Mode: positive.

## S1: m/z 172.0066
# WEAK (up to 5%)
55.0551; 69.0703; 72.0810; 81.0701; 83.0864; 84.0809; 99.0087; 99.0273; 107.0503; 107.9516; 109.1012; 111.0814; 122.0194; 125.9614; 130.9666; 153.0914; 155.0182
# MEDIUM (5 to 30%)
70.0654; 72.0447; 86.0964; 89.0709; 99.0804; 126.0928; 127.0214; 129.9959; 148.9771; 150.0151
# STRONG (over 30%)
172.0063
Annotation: Neutral losses: C2H2O to 129.9959. Low-mass fragments fit 99.0087 C4H3O3+. RT = 1.6 min

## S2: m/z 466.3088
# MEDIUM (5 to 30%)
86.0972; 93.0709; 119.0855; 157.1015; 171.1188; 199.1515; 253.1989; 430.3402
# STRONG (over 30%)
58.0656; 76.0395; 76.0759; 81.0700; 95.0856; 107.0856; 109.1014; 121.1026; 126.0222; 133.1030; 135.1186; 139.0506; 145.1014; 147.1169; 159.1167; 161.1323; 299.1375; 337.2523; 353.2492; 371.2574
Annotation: Low-mass fragments fit 161.1323 C12H17+, 159.1167 C12H15+, 157.1015 C12H13+, 147.1169 C11H15+, 145.1014 C11H13+, 119.0855 C9H11+, 109.1014 C8H13+, 107.0856 C8H11+, 95.0856 C7H11+, 93.0709 C7H9+, 86.0972 C5H12N+, 81.0700 C6H9+, 76.0759 C3H10NO+, 76.0395 C2H6NO2+, 58.0656 C3H8N+. Possible markers: 86.0972 (leucine or isoleucine immonium). RT = 3.7 min

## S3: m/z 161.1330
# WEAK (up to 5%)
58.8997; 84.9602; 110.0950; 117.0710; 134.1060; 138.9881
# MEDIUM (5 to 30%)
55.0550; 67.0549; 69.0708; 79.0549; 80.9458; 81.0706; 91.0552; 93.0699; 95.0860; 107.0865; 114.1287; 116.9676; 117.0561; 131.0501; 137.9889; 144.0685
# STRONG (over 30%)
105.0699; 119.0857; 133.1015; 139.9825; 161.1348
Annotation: Neutral losses: C2H4 to 133.1015, C3H6 to 119.0857, C4H8 to 105.0699, C5H8 to 93.0699. Low-mass fragments fit 133.1015 C10H13+, 119.0857 C9H11+, 117.0710 C9H9+, 107.0865 C8H11+, 105.0699 C8H9+, 95.0860 C7H11+, 93.0699 C7H9+, 91.0552 C7H7+, 81.0706 C6H9+, 79.0549 C6H7+, 69.0708 C5H9+, 67.0549 C5H7+, 55.0550 C4H7+. Possible markers: 91.0552 (benzyl or tropylium). RT = 4.5 min

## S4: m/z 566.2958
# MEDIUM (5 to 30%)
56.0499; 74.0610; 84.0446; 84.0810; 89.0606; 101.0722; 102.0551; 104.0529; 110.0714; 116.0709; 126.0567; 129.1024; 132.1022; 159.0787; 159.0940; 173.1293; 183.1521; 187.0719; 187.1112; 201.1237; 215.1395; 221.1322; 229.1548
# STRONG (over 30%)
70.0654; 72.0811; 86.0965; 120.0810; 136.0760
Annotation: Low-mass fragments fit 120.0810 C8H10N+, 116.0709 C5H10NO2+, 102.0551 C4H8NO2+, 101.0722 C4H9N2O+, 89.0606 C4H9O2+, 86.0965 C5H12N+, 84.0810 C5H10N+, 84.0446 C4H6NO+, 74.0610 C3H8NO+, 72.0811 C4H10N+, 70.0654 C4H8N+, 56.0499 C3H6N+. Possible markers: 120.0810 (phenylalanine immonium), 86.0965 (leucine or isoleucine immonium), 84.0446 (glutamate or glutamine fragment). RT = 2.5 min

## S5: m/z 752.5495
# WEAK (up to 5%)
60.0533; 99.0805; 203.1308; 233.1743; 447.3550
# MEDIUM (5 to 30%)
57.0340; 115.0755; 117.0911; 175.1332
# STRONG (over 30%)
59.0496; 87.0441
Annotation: Low-mass fragments fit 87.0441 C4H7O2+, 59.0496 C3H7O+, 57.0340 C3H5O+. RT = 6.3 min

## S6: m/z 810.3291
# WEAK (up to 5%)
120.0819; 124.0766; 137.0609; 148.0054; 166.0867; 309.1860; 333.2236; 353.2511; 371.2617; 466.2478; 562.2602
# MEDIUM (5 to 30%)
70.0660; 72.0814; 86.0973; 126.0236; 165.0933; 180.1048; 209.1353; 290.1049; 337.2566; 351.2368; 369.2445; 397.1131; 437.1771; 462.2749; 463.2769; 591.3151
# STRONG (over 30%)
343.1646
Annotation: Low-mass fragments fit 86.0973 C5H12N+, 72.0814 C4H10N+, 70.0660 C4H8N+. Possible markers: 86.0973 (leucine or isoleucine immonium). RT = 3.6 min

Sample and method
Organism: Mus musculus
MS platform: Q-Exactive
Preparation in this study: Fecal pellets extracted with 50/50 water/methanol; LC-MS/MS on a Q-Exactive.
This injection: latitude and longitude as deposited: 32.84 N, 117.26 W; genotype: LDLR knockout; dose: 6 weeks; time: collection 7; medium: high-fat diet; treatment: room air control; setting: On counter; material: feces; extract: 50/50 water/methanol; cage: 8
Dataset: Mouse Fecal Metabolites
Tags: Mouse, Fecal, Feces
